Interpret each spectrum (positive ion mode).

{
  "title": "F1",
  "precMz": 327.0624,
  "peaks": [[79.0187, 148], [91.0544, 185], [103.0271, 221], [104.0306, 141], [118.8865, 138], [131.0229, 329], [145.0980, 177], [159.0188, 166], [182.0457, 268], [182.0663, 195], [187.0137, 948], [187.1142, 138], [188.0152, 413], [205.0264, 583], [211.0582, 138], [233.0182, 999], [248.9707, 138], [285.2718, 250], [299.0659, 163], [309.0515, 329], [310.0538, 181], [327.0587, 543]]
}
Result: Low-mass fragments fit 91.0544 C7H7+, 79.0187 C5H3O+. Commonly read as 91.0544 (benzyl or tropylium), though other structures fit. tR 3.4 min.

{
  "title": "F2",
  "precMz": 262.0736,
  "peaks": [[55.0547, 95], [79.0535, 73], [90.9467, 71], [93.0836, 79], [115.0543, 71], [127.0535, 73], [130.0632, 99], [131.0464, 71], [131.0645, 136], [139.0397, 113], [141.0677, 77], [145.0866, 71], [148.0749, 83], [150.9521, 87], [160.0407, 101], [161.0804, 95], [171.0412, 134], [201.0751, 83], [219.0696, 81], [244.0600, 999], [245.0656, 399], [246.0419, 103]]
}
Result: C13H12NO5+; most likely C13H11NO5 as [M+H]+. No structure assigned. tR 3.2 min.
Peak formulas, by exact mass: 55.0547 = C4H7+; 79.0535 = C6H7+; 115.0543 = C9H7+; 127.0535 = C10H7+; 139.0397 = C7H7O3+; 148.0749 = C9H10NO+; 244.0600 = C13H10NO4+ (loss of H2O)
Candidates for C13H11NO5 [M+H]+, with the chance of each: 34% Oxolinic acid, CCn1cc(C(=O)O)c(=O)c2cc3c(cc21)OCO3; 66% not listed

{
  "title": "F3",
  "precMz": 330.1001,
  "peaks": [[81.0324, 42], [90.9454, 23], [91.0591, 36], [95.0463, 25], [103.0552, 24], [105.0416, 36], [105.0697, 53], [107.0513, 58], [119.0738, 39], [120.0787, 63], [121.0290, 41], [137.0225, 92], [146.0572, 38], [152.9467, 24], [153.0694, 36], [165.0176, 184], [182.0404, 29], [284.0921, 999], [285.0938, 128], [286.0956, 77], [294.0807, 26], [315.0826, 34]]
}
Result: C17H16NO6+; most likely C17H15NO6 as [M+H]+. No structure assigned. tR 2.6 min.
Peak formulas, by exact mass: 81.0324 = C5H5O+; 105.0697 = C8H9+; 121.0290 = C7H5O2+; 137.0225 = C7H5O3+; 165.0176 = C8H5O4+; 284.0921 = C16H14NO4+ (loss of CH2O2)

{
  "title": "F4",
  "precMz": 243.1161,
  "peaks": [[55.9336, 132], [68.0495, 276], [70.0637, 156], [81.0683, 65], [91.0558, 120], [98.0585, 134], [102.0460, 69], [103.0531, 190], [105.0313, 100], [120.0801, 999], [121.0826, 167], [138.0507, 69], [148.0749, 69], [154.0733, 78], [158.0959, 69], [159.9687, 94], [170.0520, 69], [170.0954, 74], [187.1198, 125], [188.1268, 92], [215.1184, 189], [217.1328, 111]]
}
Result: Best ion formula, uncertain: C14H15N2O2+. tR 3.4 min.
Peak formulas, by exact mass: 68.0495 = C4H6N+; 103.0531 = C8H7+; 120.0801 = C8H10N+; 148.0749 = C9H10NO+ (loss of C5H5NO); 158.0959 = C11H12N+ (loss of C3H3NO2); 170.0954 = C12H12N+ (loss of C2H3NO2); 215.1184 = C13H15N2O+ (loss of CO)

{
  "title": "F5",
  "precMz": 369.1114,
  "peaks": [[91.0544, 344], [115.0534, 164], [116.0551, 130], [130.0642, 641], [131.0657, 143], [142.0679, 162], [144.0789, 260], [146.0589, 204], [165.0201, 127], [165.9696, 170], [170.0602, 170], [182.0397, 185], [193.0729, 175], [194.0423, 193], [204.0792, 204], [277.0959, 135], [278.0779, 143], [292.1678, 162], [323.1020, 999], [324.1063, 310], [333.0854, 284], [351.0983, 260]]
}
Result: C19H17N2O6+; most likely C19H16N2O6 as [M+H]+. No structure assigned. tR 2.8 min.
Peak formulas, by exact mass: 91.0544 = C7H7+; 115.0534 = C9H7+; 130.0642 = C9H8N+; 146.0589 = C9H8NO+; 170.0602 = C11H8NO+; 193.0729 = C10H11NO3+•; 204.0792 = C15H10N+; 277.0959 = C17H13N2O2+ (loss of C2H4O4); 278.0779 = C14H14O6+•; 323.1020 = C18H15N2O4+ (loss of CH2O2); 333.0854 = C19H13N2O4+ (loss of 2 H2O); 351.0983 = C19H15N2O5+ (loss of H2O)

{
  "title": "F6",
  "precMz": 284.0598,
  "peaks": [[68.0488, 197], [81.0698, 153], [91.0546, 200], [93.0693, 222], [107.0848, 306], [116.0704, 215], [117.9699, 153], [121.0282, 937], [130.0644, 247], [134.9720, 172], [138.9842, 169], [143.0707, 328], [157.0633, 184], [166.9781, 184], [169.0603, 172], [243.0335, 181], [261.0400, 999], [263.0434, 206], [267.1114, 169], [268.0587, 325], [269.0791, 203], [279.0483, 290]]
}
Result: Low-mass fragments fit 143.0707 C7H11O3+, 130.0644 C9H8N+, 116.0704 C5H10NO2+, 107.0848 C8H11+, 93.0693 C7H9+, 91.0546 C7H7+, 81.0698 C6H9+, 68.0488 C4H6N+. Commonly read as 130.0644 (indole methylene), 91.0546 (benzyl or tropylium), though other structures fit. tR 2.9 min.

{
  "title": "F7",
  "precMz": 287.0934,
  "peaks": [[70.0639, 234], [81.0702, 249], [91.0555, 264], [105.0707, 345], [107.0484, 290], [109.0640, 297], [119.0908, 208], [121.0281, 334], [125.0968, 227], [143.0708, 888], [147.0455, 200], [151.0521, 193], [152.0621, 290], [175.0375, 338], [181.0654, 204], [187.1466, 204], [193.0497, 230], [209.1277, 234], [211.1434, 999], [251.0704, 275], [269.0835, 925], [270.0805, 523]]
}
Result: Mass differences fit 2 H2O to 251.0704. Low-mass fragments fit 143.0708 C7H11O3+, 105.0707 C8H9+, 81.0702 C6H9+, 70.0639 C4H8N+. Commonly read as 70.0639 (proline immonium), though other structures fit. tR 2.7 min.

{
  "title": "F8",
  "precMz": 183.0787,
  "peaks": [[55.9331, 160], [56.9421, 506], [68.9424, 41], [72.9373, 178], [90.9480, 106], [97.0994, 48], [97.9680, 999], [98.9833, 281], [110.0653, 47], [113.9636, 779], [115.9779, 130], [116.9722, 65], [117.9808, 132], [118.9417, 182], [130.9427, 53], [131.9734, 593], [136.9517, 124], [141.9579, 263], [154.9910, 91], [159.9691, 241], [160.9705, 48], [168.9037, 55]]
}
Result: Best ion formula, uncertain: C6H16O4P+. This spectrum alone may not be enough to confirm it. Some main peaks are unassigned, so the spectrum may be mixed. tR 3.6 min.

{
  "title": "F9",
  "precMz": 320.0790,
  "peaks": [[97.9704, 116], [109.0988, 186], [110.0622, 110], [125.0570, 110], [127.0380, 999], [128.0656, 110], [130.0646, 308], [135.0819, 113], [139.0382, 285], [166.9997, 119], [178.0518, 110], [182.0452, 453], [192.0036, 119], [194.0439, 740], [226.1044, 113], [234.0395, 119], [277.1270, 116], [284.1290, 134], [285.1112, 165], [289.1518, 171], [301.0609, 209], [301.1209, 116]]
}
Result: Low-mass fragments fit 130.0646 C9H8N+. Commonly read as 130.0646 (indole methylene), though other structures fit. tR 3.6 min.

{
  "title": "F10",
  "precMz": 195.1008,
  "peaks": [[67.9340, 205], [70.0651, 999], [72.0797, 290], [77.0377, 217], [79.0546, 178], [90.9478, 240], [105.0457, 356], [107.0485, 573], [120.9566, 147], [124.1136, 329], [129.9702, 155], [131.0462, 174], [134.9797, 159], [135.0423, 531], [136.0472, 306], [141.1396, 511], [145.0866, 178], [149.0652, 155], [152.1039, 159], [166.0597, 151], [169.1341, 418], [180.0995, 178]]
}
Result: Low-mass fragments fit 79.0546 C6H7+, 72.0797 C4H10N+, 70.0651 C4H8N+. Commonly read as 70.0651 (proline immonium), though other structures fit. tR 3.5 min.

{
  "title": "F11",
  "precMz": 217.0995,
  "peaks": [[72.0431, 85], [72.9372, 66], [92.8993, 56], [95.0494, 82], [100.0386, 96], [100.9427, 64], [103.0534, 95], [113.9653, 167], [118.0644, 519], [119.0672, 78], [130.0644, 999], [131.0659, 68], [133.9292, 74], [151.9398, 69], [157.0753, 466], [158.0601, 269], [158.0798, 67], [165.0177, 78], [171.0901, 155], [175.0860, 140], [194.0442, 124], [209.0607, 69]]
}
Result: [M+H]+ of C12H12N2O2; best candidate, uncertain: N-Acetyl-beta-oxotryptamine, CC(=O)NCC(=O)c1c[nH]c2ccccc12. tR 2.6 min.
Peak formulas, by exact mass: 72.0431 = C3H6NO+; 95.0494 = C6H7O+; 100.0386 = C4H6NO2+; 103.0534 = C8H7+; 118.0644 = C8H8N+ (loss of C4H5NO2); 130.0644 = C9H8N+ (loss of C3H5NO2); 157.0753 = C10H9N2+ (loss of C2H4O2); 158.0601 = C10H8NO+ (loss of C2H5NO); 171.0901 = C11H11N2+ (loss of CH2O2); 175.0860 = C10H11N2O+ (loss of C2H2O)
Candidates for C12H12N2O2 [M+H]+, with the chance of each: 67% N-Acetyl-beta-oxotryptamine, CC(=O)NCC(=O)c1c[nH]c2ccccc12; 4% N-[(1S)-1-(1H-indol-3-yl)-2-oxoethyl]acetamide, CC(=O)NC(C=O)c1c[nH]c2ccccc12; 29% not listed

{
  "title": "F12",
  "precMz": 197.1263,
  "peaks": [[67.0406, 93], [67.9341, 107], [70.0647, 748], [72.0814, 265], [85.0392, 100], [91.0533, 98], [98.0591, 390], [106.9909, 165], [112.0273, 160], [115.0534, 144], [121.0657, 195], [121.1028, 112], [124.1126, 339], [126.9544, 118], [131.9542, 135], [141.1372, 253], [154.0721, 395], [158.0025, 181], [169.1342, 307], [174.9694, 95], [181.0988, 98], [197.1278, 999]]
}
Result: Low-mass fragments fit 141.1372 C8H17N2+, 85.0392 C3H5N2O+, 72.0814 C4H10N+, 70.0647 C4H8N+. Commonly read as 70.0647 (proline immonium), though other structures fit. tR 3.4 min.

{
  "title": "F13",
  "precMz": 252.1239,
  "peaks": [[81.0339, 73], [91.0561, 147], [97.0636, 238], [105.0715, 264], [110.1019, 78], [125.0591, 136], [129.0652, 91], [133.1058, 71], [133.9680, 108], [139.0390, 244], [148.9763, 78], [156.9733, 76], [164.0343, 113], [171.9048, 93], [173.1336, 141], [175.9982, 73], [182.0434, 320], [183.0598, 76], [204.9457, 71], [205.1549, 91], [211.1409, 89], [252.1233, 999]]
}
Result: Best ion formula, uncertain: C13H18NO4+. This spectrum alone may not be enough to confirm it. tR 3.3 min.

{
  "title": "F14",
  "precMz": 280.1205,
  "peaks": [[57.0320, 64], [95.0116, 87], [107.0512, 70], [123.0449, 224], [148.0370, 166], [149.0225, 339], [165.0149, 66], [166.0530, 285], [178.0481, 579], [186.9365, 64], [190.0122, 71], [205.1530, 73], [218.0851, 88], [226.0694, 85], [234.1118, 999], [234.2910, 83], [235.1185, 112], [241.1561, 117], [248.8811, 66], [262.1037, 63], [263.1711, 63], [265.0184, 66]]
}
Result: C14H18NO5+; most likely C14H17NO5 as [M+H]+. No structure assigned. tR 2.9 min.
Peak formulas, by exact mass: 95.0116 = C5H3O2+; 149.0225 = C8H5O3+; 226.0694 = C10H12NO5+ (loss of C4H6); 234.1118 = C13H16NO3+ (loss of CH2O2); 235.1185 = C13H17NO3+•

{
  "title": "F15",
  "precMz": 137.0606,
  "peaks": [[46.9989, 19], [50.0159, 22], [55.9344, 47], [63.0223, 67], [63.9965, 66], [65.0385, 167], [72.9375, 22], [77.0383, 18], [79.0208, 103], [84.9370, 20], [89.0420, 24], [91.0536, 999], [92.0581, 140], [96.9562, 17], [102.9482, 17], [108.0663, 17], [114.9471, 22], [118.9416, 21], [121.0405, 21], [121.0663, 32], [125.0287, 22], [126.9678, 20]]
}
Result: C8H9O2+; most likely C8H8O2 as [M+H]+. No structure assigned. tR 2.8 min.
Peak formulas, by exact mass: 63.0223 = C5H3+ (loss of C3H6O2); 65.0385 = C5H5+ (loss of C3H4O2); 91.0536 = C7H7+ (loss of CH2O2)
Candidates for C8H8O2 [M+H]+, with the chance of each: 32% Phenylacetic acid, O=C(O)Cc1ccccc1; 4% 2'-Hydroxyacetophenone, CC(=O)c1ccccc1O; 64% not listed

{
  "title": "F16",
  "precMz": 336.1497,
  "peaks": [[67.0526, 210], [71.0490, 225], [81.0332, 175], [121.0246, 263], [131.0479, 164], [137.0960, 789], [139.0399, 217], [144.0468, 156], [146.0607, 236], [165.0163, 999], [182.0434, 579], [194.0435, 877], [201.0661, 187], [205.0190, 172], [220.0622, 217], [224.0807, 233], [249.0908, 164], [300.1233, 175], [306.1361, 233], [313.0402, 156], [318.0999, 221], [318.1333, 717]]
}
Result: Mass differences fit CH2O to 306.1361, 2 H2O to 300.1233. tR 2.9 min.

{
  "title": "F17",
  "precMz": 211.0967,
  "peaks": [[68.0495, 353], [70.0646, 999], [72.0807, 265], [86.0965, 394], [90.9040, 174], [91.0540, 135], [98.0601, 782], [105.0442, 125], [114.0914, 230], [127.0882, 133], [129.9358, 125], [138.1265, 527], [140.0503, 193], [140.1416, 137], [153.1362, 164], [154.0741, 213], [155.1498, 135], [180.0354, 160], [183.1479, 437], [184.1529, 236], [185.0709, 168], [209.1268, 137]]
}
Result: Low-mass fragments fit 105.0442 C6H5N2+, 91.0540 C7H7+, 72.0807 C4H10N+, 70.0646 C4H8N+, 68.0495 C4H6N+. Commonly read as 70.0646 (proline immonium), though other structures fit. tR 2.9 min.

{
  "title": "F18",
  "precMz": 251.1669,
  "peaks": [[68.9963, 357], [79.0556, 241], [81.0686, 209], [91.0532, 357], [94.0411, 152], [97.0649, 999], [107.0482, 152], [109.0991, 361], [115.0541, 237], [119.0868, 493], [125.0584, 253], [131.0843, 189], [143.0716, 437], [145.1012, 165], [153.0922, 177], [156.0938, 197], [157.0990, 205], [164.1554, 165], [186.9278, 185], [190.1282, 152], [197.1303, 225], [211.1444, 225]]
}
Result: C15H23O3+; most likely C15H22O3 as [M+H]+. No structure assigned. tR 2.7 min.

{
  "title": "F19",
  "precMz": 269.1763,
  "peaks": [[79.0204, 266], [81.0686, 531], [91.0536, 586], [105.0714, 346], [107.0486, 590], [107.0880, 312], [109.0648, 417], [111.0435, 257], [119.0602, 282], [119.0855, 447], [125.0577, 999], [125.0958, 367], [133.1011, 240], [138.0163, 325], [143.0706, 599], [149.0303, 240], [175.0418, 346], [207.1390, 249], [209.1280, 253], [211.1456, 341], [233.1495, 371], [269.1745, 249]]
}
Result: Best ion formula, uncertain: C15H25O4+. Some main peaks are unassigned, so the spectrum may be mixed. tR 2.8 min.

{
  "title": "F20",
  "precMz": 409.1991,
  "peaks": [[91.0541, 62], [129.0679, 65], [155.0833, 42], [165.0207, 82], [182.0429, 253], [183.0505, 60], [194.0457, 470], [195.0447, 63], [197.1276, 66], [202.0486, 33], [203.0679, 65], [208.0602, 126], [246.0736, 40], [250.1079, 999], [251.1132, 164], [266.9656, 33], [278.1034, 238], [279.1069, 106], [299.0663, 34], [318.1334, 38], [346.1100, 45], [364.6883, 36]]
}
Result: Low-mass fragments fit 91.0541 C7H7+. tR 3.2 min.

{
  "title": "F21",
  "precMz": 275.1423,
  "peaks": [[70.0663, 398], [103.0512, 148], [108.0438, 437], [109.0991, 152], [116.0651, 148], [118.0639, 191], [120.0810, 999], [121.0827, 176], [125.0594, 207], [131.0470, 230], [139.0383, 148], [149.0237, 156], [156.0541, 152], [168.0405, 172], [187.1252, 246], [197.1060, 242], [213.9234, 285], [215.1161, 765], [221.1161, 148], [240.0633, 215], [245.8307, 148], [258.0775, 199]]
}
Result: C15H19N2O3+; most likely C15H18N2O3 as [M+H]+. No structure assigned. tR 3.3 min.

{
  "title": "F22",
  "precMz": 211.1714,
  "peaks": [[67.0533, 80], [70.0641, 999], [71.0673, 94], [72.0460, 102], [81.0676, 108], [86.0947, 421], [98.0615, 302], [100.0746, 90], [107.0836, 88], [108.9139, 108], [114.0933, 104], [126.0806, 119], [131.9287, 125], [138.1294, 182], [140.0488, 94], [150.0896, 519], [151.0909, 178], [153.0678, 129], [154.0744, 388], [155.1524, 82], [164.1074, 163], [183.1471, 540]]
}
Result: No confident match or formula. tR 3.6 min.

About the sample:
Source: Stachybotrys
MS platform: Xevo G2 Q-Tof
Study design: Saprobic Stachybotrys fungi isolated from semi-arid regions of Brazil were cultured with different additives, likely to induce spirolactam/spirolactone metabolites. Each treatment has a matching blank (medium) sample.
Study: Stachybotrys at
Repository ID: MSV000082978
